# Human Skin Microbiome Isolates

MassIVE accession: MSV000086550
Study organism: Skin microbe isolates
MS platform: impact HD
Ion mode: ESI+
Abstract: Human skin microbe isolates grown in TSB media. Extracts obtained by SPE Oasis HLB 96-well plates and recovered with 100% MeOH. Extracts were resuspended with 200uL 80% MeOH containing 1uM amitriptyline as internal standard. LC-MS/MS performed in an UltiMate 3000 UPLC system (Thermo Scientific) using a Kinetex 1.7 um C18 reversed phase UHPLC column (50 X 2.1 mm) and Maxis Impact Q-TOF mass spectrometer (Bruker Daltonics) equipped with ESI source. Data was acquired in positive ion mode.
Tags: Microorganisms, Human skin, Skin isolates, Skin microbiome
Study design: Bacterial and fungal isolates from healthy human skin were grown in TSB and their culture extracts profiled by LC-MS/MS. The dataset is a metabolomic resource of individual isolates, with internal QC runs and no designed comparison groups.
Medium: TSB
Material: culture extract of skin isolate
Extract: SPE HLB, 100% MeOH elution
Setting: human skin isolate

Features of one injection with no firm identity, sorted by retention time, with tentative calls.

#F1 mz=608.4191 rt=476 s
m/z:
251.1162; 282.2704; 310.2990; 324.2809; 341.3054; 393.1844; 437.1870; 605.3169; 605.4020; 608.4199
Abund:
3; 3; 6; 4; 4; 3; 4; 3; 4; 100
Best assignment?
Best ion formula, uncertain: C31H64NO6P2+. This scan alone may not settle the call.

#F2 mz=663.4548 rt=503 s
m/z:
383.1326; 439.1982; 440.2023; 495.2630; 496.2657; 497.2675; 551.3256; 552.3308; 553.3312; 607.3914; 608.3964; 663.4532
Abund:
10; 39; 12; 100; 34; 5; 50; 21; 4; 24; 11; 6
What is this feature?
The ion is C42H64O4P+. This scan alone may not settle the call.

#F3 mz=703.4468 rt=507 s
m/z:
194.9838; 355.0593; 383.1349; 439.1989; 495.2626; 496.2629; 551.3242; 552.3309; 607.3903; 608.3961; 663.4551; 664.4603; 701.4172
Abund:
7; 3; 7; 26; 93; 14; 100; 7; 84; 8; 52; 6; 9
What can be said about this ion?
Best ion formula, uncertain: C42H65NaO5P+. (p = 0.87).
Peak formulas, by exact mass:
663.4551 = C42H64O4P+ (loss of HNaO)
551.3242 = C32H49NaO4P+
495.2626 = C28H41NaO4P+

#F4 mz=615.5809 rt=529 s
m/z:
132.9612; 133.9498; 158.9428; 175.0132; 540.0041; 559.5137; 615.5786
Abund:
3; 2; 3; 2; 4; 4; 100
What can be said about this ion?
Likely inorganic or metal-containing ion. (p = 0.80)

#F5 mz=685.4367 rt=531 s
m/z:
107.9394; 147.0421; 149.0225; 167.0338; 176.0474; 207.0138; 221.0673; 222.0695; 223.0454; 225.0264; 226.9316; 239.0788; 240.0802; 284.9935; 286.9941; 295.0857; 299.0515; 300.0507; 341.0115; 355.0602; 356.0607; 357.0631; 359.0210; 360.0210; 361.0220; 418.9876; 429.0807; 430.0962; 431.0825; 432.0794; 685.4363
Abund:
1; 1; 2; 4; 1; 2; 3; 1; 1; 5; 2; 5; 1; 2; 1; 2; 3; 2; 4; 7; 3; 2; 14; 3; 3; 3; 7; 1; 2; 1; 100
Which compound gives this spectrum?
Best ion formula, uncertain: C42H63NaO4P+. This ion alone may not settle the call.

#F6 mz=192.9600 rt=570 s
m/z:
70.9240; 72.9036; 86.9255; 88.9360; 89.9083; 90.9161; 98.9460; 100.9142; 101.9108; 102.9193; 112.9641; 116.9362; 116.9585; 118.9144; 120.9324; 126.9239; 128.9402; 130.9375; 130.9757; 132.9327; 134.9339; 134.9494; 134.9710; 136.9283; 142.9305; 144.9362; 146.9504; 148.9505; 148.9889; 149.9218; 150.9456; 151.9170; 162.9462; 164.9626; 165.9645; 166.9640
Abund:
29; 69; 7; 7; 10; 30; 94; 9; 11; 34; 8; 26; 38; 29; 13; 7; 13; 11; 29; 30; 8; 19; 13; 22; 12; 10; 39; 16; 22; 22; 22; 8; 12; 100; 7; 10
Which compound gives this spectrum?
Likely inorganic or metal-containing ion. (p = 0.80)

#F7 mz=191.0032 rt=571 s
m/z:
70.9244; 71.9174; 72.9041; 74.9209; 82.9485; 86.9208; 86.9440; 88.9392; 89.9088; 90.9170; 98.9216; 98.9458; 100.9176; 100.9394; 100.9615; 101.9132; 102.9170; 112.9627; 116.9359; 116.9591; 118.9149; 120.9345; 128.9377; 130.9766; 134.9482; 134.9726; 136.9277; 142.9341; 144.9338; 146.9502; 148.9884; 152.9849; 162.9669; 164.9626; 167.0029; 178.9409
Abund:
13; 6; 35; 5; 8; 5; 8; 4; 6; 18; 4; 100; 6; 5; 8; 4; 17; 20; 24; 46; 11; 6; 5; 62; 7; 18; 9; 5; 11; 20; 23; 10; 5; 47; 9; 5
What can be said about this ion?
Likely inorganic or metal-containing ion. (p = 0.80)

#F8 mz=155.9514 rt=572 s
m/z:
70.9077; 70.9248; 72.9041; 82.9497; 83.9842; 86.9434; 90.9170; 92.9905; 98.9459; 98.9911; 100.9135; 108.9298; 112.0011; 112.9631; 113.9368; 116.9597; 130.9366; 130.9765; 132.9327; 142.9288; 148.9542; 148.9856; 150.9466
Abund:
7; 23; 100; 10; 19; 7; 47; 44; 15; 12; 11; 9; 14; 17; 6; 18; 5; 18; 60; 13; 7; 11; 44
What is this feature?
Likely inorganic or metal-containing ion. (p = 0.80)

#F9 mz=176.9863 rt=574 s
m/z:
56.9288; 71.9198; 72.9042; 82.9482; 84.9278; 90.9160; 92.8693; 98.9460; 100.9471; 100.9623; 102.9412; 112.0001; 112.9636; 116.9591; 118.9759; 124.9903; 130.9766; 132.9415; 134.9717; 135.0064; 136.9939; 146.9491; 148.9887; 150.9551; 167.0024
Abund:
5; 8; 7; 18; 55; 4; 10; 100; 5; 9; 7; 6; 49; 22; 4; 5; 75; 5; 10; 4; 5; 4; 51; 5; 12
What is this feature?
Likely inorganic or metal-containing ion. (p = 0.80)

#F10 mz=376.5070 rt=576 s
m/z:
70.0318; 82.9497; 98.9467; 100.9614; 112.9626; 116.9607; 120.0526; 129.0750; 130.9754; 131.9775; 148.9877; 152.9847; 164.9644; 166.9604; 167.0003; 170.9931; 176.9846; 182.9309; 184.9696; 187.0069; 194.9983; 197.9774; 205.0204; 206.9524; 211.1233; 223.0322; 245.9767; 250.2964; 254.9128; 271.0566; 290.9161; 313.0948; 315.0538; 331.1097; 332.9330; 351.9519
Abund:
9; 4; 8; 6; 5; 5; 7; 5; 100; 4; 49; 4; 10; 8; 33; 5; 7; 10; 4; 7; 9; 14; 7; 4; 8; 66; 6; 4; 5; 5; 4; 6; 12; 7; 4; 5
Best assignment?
Likely inorganic or metal-containing ion. This scan alone may not settle the call. (p = 0.78)

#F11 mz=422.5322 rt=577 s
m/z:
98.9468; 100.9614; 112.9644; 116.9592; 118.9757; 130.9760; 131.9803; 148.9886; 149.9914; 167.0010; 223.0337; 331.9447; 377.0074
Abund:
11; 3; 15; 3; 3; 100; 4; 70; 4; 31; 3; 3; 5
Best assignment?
Likely inorganic or metal-containing ion. (p = 0.80)

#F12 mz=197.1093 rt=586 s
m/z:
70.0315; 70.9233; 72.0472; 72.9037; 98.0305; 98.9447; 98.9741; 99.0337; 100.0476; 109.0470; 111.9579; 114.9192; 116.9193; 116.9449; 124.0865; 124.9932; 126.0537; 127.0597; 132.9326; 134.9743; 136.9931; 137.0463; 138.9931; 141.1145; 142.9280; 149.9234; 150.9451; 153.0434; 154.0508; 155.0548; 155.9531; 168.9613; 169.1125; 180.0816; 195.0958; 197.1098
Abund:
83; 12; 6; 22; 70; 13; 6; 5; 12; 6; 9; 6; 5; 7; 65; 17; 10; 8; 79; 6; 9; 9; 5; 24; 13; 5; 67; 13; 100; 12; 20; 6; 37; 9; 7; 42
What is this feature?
Likely inorganic or metal-containing ion. This scan alone may not settle the call. (p = 0.78)

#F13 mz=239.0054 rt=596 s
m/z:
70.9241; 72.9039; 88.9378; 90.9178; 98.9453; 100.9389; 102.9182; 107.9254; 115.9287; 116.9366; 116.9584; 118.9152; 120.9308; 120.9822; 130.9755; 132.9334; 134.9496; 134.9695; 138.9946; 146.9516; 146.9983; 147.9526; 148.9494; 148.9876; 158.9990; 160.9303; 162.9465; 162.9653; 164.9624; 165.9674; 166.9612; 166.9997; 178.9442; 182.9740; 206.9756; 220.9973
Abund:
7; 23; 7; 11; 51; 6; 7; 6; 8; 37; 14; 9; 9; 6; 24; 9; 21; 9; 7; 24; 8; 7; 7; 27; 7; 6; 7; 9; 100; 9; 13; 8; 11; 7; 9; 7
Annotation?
Likely inorganic or metal-containing ion. (p = 0.80)

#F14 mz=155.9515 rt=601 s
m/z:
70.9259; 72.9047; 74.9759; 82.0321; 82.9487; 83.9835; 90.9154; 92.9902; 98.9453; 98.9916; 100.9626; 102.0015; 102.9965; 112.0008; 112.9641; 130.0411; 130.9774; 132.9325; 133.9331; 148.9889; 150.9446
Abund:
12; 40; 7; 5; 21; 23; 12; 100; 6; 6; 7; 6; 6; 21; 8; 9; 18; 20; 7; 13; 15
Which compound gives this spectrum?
Likely inorganic or metal-containing ion. (p = 0.80)
